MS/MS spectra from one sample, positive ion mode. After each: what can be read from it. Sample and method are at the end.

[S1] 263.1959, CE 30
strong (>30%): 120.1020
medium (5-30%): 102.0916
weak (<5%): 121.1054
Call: Ion formula C12H27N2O4+; adduct and structure open. A better scan would help confirm this. Elutes at 1.7 min.
Fragment ions: 120.1020 C5H14NO2+; 102.0916 C5H12NO+
Structure candidates for C6H13NO2 [2M+H]+, most likely first: Alanine betaine, CC(C(=O)[O-])[N+](C)(C)C 0.20; Leucine, CC(C)CC(N)C(=O)O 0.07; Beta-alanine betaine, C[N+](C)(C)CCC(=O)[O-] 0.04; not listed 0.69

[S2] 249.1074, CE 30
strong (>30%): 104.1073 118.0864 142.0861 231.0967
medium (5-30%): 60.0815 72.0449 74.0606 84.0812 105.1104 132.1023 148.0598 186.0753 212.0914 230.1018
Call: [M+H]+ of C9H16N2O6, probably gamma-glutamylthreonine, CC(O)C(NC(=O)CCC(N)C(=O)O)C(=O)O. A better scan would help confirm this. Elutes at 1.7 min.
Fragment ions: 148.0598 C5H10NO4+ from *C(=O)NC(C(=O)O)C(C)O; 142.0861 C7H12NO2+; 132.1023 C6H14NO2+; 118.0864 C5H12NO2+; 104.1073 C5H14NO+; 84.0812 C5H10N+; 74.0606 C3H8NO+; 72.0449 C3H6NO+; 60.0815 C3H10N+
Structure candidates for C9H16N2O6 [M+H]+, most likely first: gamma-glutamylthreonine, CC(O)C(NC(=O)CCC(N)C(=O)O)C(=O)O 0.72; not listed 0.28

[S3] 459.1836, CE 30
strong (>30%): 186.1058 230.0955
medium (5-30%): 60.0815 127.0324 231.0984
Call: [2M+H]+ of C9H15N3O2S; best candidate, uncertain: Ergothioneine, C[N+](C)(C)C(Cc1cnc([S-])[nH]1)C(=O)O. Likely class: Carboxylic acids and derivatives. This ion alone may not settle the call. Elutes at 1.7 min.
Fragment ions: 230.0955 C9H16N3O2S+; 186.1058 C8H16N3S+; 127.0324 C5H7N2S+; 60.0815 C3H10N+

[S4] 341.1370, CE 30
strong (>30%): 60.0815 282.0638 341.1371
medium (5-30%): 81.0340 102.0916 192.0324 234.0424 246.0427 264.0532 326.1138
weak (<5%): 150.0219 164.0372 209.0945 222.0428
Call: Candidate ion formulas, none certain: C12H25N2O7S+ 0.33. Mass differences fit C3H9N to 282.0638. Low-mass fragments fit 102.0916 C5H12NO+, 81.0340 C5H5O+, 60.0815 C3H10N+. Elutes at 1.7 min.

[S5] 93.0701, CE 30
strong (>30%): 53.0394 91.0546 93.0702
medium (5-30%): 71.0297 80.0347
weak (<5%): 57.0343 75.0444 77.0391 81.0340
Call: Ion formula C7H9+; adduct and structure open. Elutes at 1.7 min.

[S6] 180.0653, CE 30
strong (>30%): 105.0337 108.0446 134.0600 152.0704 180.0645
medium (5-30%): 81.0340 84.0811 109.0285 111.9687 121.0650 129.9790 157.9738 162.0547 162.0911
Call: Ion C9H10NO3+, likely [M+H]+ of C9H9NO3; structure open. Elutes at 1.8 min.
Fragment ions: 180.0645 precursor; 162.0547 C9H8NO2+ loss of H2O; 152.0704 C8H10NO2+ loss of CO; 134.0600 C8H8NO+ loss of CH2O2; 121.0650 C8H9O+ loss of CHNO2; 109.0285 C6H5O2+ loss of C3H5NO; 108.0446 C6H6NO+ loss of C3H4O2; 105.0337 C7H5O+ loss of C2H5NO2; 81.0340 C5H5O+ loss of C4H5NO2
Structure candidates for C9H9NO3 [M+H]+, most likely first: Hippuric acid, O=C(O)CNC(=O)c1ccccc1 0.10; CC1C(=O)OCc2ccc(C=O)n21 0.10; N-(3,4-dihydroxyphenyl)prop-2-enamide, C=CC(=O)Nc1ccc(O)c(O)c1 0.04; not listed 0.76

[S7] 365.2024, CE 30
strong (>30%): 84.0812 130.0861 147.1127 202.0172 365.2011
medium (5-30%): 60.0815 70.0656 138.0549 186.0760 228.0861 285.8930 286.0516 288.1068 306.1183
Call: Candidate ion formulas, none certain: C14H29N4O7+ 0.25. Low-mass fragments fit 147.1127 C6H15N2O2+, 138.0549 C7H8NO2+, 84.0812 C5H10N+, 70.0656 C4H8N+, 60.0815 C3H10N+. Often a marker: 84.0812 (lysine or pipecolate immonium), 70.0656 (proline immonium); isomers are possible. The spectrum may be mixed. Elutes at 1.8 min.

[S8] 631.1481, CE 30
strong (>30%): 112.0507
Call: Best ion formula, uncertain: C20H32N4O17P+. Elutes at 1.8 min.
Fragment ions: 112.0507 C4H6N3O+

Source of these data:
Species: Mus musculus
Acquired on: Thermo Q Exactive Orbitrap
Material: kidney
Treatment: sham surgery
Method: positive mode
Time: day 21 after surgery
Strain: C57BL/6
Run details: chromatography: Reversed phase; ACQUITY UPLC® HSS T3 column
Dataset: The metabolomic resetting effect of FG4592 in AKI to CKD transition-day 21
